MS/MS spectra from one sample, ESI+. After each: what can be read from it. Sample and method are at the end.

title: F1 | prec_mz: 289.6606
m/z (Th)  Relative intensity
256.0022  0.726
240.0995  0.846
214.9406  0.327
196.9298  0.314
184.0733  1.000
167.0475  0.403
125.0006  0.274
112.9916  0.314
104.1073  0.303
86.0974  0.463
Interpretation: Small ions: 86.0974 C5H12N+. tR 8.1 min.

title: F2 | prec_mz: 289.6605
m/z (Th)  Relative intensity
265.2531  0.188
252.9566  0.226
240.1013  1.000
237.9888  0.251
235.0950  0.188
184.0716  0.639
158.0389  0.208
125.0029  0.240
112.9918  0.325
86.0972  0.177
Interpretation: Small ions: 86.0972 C5H12N+. tR 8.2 min.

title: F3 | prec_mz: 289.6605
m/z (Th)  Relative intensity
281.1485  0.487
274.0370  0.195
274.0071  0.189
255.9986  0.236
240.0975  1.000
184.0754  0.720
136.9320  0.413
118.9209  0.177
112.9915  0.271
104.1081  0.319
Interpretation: No annotation. tR 8.2 min.

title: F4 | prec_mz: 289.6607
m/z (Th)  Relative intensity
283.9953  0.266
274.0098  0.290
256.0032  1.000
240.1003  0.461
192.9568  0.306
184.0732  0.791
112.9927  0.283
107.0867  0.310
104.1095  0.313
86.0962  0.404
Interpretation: Small ions: 86.0962 C5H12N+. tR 8.2 min.

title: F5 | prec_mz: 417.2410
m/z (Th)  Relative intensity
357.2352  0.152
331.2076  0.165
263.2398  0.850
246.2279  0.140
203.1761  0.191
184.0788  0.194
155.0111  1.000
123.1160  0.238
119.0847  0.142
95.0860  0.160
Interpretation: Best ion formula, uncertain: C21H38O6P+. Estimated probability 0.64. tR 8.2 min.
Assigned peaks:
263.2398 = C18H31O+
155.0111 = C3H8O5P+
95.0860 = C7H11+
Candidates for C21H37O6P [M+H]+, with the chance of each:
CPA(18:2(9Z,12Z)/0:0), CCCCCC=CCC=CCCCCCCCC(=O)OCC1COP(=O)(O)O1 30%
not listed 70%

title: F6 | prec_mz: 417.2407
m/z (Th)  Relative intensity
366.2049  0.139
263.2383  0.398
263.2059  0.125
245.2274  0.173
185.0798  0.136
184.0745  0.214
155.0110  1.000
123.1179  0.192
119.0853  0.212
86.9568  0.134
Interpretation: A weak lead: LPA 18:2, C21H39O7P, [M+H-H2O]+. Estimated probability 0.58. tR 8.3 min.
Assigned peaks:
263.2383 = C18H31O+
245.2274 = C18H29+
155.0110 = C3H8O5P+
123.1179 = C9H15+
119.0853 = C9H11+

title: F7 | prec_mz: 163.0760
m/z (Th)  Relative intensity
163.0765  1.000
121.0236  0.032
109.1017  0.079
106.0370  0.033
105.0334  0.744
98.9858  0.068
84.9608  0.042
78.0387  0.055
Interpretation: Likely formula C10H10O2 ([M+H]+, ion C10H11O2+). Estimated probability 0.79. tR 8.3 min.
Assigned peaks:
163.0765 = C10H11O2+ precursor
105.0334 = C7H5O+
Candidates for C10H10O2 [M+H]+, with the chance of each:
1-(7-methoxycyclohepta-1,3,4,6-tetraen-1-yl)ethanone, COC1=CC=C=CC=C1C(C)=O 17%
Benzoylacetone, CC(=O)CC(=O)c1ccccc1 11%
Allyl benzoate, C=CCOC(=O)c1ccccc1 7%
not listed 65%

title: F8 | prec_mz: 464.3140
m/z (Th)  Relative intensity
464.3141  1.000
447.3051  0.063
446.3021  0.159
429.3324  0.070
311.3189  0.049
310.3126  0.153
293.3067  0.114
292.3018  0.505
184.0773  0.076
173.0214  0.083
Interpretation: Probably LPE O-18:2, C23H46NO6P, as [M+H]+. Estimated probability 0.74. tR 8.3 min.
Assigned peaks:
464.3141 = C23H47NO6P+ precursor
310.3126 = C20H40NO+
292.3018 = C20H38N+
184.0773 = C12H10NO+
173.0214 = C3H10O6P+

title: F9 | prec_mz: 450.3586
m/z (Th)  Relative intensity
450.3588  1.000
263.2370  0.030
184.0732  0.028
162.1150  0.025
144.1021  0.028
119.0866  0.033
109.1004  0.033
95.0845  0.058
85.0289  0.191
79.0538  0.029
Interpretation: Best ion formula, uncertain: C27H48NO4+. Estimated probability 0.83. tR 8.3 min.
Assigned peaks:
450.3588 = C27H48NO4+ precursor
263.2370 = C18H31O+
184.0732 = C9H12O4+•
144.1021 = C7H14NO2+
119.0866 = C9H11+
85.0289 = C4H5O2+
79.0538 = C6H7+

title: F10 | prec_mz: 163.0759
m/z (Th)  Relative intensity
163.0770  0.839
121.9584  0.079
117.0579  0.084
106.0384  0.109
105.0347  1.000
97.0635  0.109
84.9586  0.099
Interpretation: The ion is C10H11O2+. A better scan would help confirm this. Estimated probability 0.93. tR 8.3 min.
Assigned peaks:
163.0770 = C10H11O2+ precursor
105.0347 = C7H5O+
Candidates, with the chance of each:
Allyl benzoate, C=CCOC(=O)c1ccccc1 as [M+H]+ 30%
Benzoylacetone, CC(=O)CC(=O)c1ccccc1 as [M+H]+ 9%
3-hydroxypropyl benzoate, O=C(OCCCO)c1ccccc1 as [M+H-H2O]+ 5%
not listed 56%

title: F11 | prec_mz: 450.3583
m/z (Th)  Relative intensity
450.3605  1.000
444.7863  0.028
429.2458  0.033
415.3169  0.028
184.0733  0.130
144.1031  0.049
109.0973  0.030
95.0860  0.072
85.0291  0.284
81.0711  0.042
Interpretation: Small ions: 144.1031 C7H14NO2+, 95.0860 C7H11+, 85.0291 C4H5O2+, 81.0711 C6H9+. tR 8.3 min.

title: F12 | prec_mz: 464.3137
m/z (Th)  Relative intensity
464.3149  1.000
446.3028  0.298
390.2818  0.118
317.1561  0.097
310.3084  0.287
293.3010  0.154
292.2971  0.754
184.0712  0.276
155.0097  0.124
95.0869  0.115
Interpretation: Best ion formula, uncertain: C23H47NO6P+. tR 8.3 min.

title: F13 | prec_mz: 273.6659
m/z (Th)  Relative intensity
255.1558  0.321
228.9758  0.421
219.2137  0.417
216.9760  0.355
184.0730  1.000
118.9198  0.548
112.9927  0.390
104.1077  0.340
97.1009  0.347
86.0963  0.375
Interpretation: Reads as inorganic or metal-containing ion. A better scan would help confirm this. Estimated probability 0.75. tR 8.3 min.

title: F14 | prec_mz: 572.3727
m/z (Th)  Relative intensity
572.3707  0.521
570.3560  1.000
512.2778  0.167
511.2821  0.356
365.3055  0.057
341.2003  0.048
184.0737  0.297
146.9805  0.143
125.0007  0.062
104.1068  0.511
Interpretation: The ion is C30H55NO7P+. tR 8.4 min.

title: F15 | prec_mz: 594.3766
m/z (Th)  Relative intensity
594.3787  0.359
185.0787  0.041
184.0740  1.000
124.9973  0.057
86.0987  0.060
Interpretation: A weak lead: PC 21:1;O, C29H56NO9P, [M+H]+. A better scan would help confirm this. Estimated probability 0.54. tR 8.4 min.
Assigned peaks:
594.3787 = C29H57NO9P+ precursor
184.0740 = C5H15NO4P+

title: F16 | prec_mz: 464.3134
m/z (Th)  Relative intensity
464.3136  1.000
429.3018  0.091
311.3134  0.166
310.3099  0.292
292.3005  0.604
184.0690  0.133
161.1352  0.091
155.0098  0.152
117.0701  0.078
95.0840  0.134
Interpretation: Best ion formula, uncertain: C23H47NO6P+. tR 8.4 min.

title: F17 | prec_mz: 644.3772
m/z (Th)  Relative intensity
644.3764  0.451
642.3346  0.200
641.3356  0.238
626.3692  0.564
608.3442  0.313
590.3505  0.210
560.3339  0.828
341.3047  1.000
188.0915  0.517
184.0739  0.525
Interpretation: Best ion formula, uncertain: C29H59NO12P+. A better scan would help confirm this. Estimated probability 0.78. tR 8.4 min.
Assigned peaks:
644.3764 = C29H59NO12P+ precursor
626.3692 = C29H57NO11P+
590.3505 = C29H53NO9P+
341.3047 = C21H41O3+
188.0915 = C8H14NO4+
184.0739 = C5H15NO4P+
Candidates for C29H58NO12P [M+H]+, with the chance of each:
CCCCCCCCCCCCCCCCCC(=O)OCC(O)COP(=O)(O)OCCNCC1(O)OCC(O)C(O)C1O 14%
CCCCCCCCCCCCCCCCCC(=O)OC(CO)COP(=O)(O)OCCNCC1(O)OCC(O)C(O)C1O 13%
not listed 73%

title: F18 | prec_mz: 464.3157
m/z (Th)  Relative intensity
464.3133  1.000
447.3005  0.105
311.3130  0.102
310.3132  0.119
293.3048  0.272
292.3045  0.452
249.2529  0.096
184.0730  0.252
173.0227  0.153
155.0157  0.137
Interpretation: Best ion formula, uncertain: C23H47NO6P+. A better scan would help confirm this. tR 8.4 min.

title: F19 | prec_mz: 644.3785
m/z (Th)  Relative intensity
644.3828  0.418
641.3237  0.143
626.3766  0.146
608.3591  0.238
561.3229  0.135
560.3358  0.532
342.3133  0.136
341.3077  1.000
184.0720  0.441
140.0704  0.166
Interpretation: Best ion formula, uncertain: C29H59NO12P+. Estimated probability 0.55. tR 8.4 min.
Assigned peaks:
644.3828 = C29H59NO12P+ precursor
608.3591 = C29H55NO10P+
561.3229 = C28H50O9P+
560.3358 = C28H51NO8P+
341.3077 = C21H41O3+
140.0704 = C7H10NO2+
Candidates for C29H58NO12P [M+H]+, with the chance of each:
CCCCCCCCCCCCCCCCCC(=O)OCC(O)COP(=O)(O)OCCNCC1(O)OCC(O)C(O)C1O 19%
CCCCCCCCCCCCCCCCCC(=O)OC(CO)COP(=O)(O)OCCNCC1(O)OCC(O)C(O)C1O 10%
not listed 71%

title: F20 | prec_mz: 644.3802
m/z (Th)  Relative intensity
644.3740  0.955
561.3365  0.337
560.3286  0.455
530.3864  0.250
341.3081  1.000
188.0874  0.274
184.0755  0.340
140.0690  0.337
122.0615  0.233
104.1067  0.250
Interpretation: Small ions: 122.0615 C7H8NO+, 104.1067 C5H14NO+. Commonly read as 104.1067 (choline), though other structures fit. tR 8.4 min.

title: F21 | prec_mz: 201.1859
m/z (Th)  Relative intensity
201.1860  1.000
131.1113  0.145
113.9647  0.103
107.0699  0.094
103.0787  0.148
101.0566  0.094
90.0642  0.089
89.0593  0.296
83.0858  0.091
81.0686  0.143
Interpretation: The ion is C12H25O2+. A better scan would help confirm this. tR 8.5 min.

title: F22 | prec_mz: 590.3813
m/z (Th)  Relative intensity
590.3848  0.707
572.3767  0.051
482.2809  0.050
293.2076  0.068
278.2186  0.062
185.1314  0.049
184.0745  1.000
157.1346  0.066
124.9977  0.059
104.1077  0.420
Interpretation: Probably PC 22:2, C30H56NO8P, as [M+H]+. Estimated probability 0.74. tR 8.5 min.
Assigned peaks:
590.3848 = C30H57NO8P+ precursor
572.3767 = C30H55NO7P+
184.0745 = C5H15NO4P+
104.1077 = C5H14NO+

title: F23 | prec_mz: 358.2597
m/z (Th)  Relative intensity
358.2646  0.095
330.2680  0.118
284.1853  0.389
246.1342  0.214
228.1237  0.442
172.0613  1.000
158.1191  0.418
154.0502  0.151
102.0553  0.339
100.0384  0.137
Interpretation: Best ion formula, uncertain: C19H36NO5+. Estimated probability 0.51. tR 8.6 min.
Assigned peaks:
358.2646 = C19H36NO5+ precursor
284.1853 = C15H26NO4+
246.1342 = C11H20NO5+
228.1237 = C11H18NO4+
172.0613 = C7H10NO4+
158.1191 = C8H16NO2+
154.0502 = C7H8NO3+
102.0553 = C4H8NO2+

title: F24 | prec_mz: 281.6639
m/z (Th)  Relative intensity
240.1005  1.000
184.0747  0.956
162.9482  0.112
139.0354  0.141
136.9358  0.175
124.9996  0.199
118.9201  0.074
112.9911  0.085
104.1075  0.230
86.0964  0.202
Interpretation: Not annotated. tR 8.6 min.

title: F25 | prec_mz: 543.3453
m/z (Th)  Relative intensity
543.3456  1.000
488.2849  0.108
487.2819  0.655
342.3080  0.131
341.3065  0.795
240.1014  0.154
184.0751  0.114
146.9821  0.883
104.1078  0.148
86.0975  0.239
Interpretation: Neutral losses: C4H8 to 487.2819. Small ions: 104.1078 C5H14NO+, 86.0975 C5H12N+. Commonly read as 104.1078 (choline), though other structures fit. tR 8.6 min.

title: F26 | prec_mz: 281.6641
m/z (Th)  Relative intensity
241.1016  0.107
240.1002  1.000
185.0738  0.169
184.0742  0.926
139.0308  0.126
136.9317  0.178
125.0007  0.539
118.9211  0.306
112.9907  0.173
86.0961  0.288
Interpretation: No confident match or formula. tR 8.6 min.

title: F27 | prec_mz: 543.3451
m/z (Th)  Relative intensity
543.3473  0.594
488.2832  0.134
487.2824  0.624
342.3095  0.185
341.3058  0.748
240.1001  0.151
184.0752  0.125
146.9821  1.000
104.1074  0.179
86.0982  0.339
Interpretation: Neutral losses: C4H8 to 487.2824. Small ions: 104.1074 C5H14NO+. Commonly read as 104.1074 (choline), though other structures fit. tR 8.6 min.

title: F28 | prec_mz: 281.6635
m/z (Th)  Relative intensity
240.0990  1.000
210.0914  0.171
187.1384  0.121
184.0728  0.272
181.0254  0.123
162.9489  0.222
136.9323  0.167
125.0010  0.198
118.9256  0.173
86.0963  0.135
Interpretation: Unassigned. tR 8.6 min.

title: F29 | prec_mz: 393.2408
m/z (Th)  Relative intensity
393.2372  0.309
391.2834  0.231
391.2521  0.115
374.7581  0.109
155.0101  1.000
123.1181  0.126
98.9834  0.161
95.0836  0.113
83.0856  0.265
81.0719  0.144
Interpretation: Best ion formula, uncertain: C19H38O6P+. Estimated probability 0.56. tR 8.6 min.
Assigned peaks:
155.0101 = C3H8O5P+
123.1181 = C9H15+
83.0856 = C6H11+
Candidates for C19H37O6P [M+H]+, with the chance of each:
CPA(16:0/0:0), CCCCCCCCCCCCCCCC(=O)OCC1COP(=O)(O)O1 39%
not listed 61%

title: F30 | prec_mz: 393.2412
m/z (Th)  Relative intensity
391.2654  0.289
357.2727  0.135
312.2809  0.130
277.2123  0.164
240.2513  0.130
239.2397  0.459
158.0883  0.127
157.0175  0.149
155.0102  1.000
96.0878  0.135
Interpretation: Best ion formula, uncertain: C19H38O6P+. Much of the strong signal is not assigned to this ion. tR 8.7 min.

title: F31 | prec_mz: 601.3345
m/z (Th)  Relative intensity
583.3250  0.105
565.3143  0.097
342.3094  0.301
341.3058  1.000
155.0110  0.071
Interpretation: Probably LPI 18:0, C27H53O12P, as [M+H]+. Estimated probability 0.77. tR 8.7 min.
Assigned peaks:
583.3250 = C27H52O11P+
565.3143 = C27H50O10P+
341.3058 = C21H41O3+
155.0110 = C3H8O5P+

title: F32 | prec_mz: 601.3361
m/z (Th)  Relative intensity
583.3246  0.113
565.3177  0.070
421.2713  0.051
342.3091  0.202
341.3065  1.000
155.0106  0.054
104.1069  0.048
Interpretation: Probably LPI 18:0, C27H53O12P, as [M+H]+. Estimated probability 0.78. tR 8.7 min.
Assigned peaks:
583.3246 = C27H52O11P+
565.3177 = C27H50O10P+
421.2713 = C21H42O6P+
341.3065 = C21H41O3+
155.0106 = C3H8O5P+

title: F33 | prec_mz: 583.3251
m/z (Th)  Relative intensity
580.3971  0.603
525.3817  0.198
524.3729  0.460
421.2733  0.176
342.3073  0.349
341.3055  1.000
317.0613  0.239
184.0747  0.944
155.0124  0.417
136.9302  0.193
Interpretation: Neutral losses: C6H10O5 to 421.2733. tR 8.7 min.

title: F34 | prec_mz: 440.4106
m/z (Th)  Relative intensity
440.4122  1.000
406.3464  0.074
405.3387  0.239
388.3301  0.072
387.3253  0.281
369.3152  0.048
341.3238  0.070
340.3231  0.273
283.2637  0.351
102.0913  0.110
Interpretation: Best ion formula, uncertain: C27H54NO3+. tR 8.8 min.

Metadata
Source: Homo sapiens
Instrument: maXis 4G
Preparation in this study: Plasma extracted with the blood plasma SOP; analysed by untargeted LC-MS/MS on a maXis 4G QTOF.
Clinical group: healthy
Material: blood plasma
Title: Nobel twin study blood plasma
